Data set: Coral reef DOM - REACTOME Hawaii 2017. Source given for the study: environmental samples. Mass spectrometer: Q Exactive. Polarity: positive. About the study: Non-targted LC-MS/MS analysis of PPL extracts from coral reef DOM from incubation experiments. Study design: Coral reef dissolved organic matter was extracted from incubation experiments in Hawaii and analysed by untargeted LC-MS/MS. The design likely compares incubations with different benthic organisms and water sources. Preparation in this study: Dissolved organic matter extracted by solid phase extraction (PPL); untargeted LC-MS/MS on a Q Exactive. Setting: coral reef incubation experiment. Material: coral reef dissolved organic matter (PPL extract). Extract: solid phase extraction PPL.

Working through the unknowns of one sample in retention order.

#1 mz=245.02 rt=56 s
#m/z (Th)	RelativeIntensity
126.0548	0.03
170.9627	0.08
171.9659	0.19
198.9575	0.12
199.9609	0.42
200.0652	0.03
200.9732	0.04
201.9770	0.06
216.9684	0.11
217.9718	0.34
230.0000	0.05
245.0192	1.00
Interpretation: Reads as inorganic or metal-containing ion.

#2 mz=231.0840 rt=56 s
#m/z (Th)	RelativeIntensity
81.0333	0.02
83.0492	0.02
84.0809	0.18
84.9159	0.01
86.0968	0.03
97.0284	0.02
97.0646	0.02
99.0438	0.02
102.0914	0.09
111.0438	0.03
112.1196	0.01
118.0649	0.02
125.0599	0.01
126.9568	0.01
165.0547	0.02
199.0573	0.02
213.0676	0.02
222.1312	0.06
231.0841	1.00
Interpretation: Fragments with one fitting formula: 84.0809 C5H10N+, 81.0333 C5H5O+. No formula scored well. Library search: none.

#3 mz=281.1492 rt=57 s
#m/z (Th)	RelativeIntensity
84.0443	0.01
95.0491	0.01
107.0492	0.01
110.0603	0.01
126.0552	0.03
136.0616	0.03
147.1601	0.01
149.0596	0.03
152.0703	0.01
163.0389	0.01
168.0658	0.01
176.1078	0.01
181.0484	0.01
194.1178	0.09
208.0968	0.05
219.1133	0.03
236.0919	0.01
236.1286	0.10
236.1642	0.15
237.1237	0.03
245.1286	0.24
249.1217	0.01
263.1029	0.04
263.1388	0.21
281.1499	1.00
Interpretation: Fragments with one fitting formula: 168.0658 C8H10NO3+, 147.1601 C6H19N4+, 136.0616 C5H6N5+, 126.0552 C6H8NO2+. No formula scored well. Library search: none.

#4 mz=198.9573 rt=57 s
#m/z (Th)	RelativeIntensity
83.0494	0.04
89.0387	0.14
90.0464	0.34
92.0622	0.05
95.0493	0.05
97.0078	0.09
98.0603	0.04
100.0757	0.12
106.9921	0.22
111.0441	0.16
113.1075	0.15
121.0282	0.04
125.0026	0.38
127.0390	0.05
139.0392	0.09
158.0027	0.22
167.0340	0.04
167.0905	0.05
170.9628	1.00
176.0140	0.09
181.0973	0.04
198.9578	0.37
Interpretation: No formula scored well. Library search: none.

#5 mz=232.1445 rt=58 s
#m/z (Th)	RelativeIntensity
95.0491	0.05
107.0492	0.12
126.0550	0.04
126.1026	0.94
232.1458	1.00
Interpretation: Fragments with one fitting formula: 126.1026 C6H12N3+, 107.0492 C7H7O+, 95.0491 C6H7O+. No formula scored well. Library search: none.

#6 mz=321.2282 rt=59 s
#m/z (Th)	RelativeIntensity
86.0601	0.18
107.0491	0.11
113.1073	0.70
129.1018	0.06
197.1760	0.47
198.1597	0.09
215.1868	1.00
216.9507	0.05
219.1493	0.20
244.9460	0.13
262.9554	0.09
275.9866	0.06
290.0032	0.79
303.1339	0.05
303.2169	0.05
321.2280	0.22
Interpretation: Fragments with one fitting formula: 113.1073 C6H13N2+, 107.0491 C7H7O+, 86.0601 C4H8NO+. No formula scored well. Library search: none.

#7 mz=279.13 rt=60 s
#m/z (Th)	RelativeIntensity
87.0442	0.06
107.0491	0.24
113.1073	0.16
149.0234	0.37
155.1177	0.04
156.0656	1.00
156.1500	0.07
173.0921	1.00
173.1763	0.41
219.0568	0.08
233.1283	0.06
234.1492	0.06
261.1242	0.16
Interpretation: Fragments with one fitting formula: 173.0921 C7H13N2O3+, 156.0656 C7H10NO3+, 113.1073 C6H13N2+, 107.0491 C7H7O+, 87.0442 C4H7O2+. No formula scored well. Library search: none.

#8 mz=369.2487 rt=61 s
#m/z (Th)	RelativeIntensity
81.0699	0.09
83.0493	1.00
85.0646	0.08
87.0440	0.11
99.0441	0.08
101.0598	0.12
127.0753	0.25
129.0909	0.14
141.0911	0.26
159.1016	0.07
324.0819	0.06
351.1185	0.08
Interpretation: Fragments with one fitting formula: 159.1016 C8H15O3+, 141.0911 C8H13O2+, 129.0909 C7H13O2+, 127.0753 C7H11O2+, 101.0598 C5H9O2+, 99.0441 C5H7O2+, 87.0440 C4H7O2+, 85.0646 C5H9O+, 83.0493 C5H7O+, 81.0699 C6H9+. No formula scored well. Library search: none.

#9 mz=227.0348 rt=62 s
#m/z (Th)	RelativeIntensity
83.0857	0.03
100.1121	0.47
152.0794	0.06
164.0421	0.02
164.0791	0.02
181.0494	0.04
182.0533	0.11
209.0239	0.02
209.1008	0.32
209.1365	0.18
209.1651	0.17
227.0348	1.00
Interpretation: No formula scored well. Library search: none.

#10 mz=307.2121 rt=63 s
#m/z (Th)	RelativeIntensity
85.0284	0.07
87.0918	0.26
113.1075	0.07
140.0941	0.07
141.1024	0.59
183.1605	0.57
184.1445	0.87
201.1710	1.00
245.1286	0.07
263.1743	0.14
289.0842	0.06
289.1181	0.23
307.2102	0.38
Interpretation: Fragments with one fitting formula: 141.1024 C7H13N2O+, 113.1075 C6H13N2+, 87.0918 C4H11N2+, 85.0284 C4H5O2+. No formula scored well. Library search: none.

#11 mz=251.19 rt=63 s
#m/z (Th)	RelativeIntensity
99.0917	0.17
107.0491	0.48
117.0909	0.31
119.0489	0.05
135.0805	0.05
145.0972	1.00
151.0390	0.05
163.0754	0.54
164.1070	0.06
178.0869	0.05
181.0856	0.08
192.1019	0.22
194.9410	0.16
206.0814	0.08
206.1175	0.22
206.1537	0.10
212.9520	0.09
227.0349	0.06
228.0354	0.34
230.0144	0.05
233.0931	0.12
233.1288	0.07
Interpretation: No formula scored well. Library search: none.

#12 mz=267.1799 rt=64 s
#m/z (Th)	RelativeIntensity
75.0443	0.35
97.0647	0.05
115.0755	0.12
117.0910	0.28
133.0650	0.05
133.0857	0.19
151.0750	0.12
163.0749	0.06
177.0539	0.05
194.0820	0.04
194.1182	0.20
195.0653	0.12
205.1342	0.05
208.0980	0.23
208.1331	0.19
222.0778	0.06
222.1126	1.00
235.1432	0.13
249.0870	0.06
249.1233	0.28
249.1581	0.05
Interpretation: Fragments with one fitting formula: 133.0857 C6H13O3+, 117.0910 C6H13O2+, 75.0443 C3H7O2+. No formula scored well. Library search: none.

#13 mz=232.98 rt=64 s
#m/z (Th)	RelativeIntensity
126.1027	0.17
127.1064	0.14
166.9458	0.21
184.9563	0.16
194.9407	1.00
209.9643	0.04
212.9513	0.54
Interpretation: Reads as inorganic or metal-containing ion.

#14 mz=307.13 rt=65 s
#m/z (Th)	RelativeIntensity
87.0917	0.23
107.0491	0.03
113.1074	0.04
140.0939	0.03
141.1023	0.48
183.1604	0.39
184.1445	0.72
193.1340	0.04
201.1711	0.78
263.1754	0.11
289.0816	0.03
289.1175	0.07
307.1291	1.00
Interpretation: Fragments with one fitting formula: 141.1023 C7H13N2O+, 87.0917 C4H11N2+. No formula scored well. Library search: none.

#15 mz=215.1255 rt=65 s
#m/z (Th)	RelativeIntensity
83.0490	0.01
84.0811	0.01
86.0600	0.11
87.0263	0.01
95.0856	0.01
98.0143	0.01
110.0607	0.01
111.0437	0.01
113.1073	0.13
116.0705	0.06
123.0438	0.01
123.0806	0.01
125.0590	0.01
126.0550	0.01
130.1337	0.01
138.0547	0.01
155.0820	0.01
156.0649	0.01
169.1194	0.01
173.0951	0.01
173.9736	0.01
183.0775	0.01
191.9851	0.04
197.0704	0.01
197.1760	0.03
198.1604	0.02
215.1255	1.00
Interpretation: Fragments with one fitting formula: 155.0820 C7H11N2O2+, 113.1073 C6H13N2+, 84.0811 C5H10N+. No formula scored well. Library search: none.

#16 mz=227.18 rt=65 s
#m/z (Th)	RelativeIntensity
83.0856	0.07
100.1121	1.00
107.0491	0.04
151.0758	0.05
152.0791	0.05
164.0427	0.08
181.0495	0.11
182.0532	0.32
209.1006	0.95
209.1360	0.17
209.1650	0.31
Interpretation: Fragments with one fitting formula: 83.0856 C6H11+. No formula scored well. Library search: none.

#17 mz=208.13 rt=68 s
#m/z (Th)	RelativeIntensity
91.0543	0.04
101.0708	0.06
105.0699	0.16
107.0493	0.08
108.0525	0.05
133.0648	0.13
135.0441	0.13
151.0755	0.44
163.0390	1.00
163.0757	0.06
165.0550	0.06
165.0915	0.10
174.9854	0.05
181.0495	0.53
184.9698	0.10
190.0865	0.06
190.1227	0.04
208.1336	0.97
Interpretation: Fragments with one fitting formula: 101.0708 C4H9N2O+. No formula scored well. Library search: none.

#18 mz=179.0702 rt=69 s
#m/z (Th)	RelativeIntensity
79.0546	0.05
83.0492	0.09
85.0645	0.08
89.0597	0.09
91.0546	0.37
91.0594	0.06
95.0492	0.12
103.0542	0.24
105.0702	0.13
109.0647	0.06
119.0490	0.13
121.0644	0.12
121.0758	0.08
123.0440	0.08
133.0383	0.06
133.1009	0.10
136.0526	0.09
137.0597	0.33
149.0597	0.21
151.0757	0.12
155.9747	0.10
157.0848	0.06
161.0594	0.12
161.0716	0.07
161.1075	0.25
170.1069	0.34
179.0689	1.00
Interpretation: Fragments with one fitting formula: 151.0757 C9H11O2+, 123.0440 C7H7O2+, 121.0758 C7H9N2+, 109.0647 C7H9O+, 105.0702 C8H9+, 103.0542 C8H7+, 95.0492 C6H7O+, 91.0546 C7H7+, 85.0645 C5H9O+, 83.0492 C5H7O+, 79.0546 C6H7+. No formula scored well. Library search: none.

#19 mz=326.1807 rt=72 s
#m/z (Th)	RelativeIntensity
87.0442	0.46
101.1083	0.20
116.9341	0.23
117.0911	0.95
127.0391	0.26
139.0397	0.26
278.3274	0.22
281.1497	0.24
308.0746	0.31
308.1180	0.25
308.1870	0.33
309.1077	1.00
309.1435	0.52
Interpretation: Fragments with one fitting formula: 139.0397 C7H7O3+, 117.0911 C6H13O2+, 87.0442 C4H7O2+. No formula scored well. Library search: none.
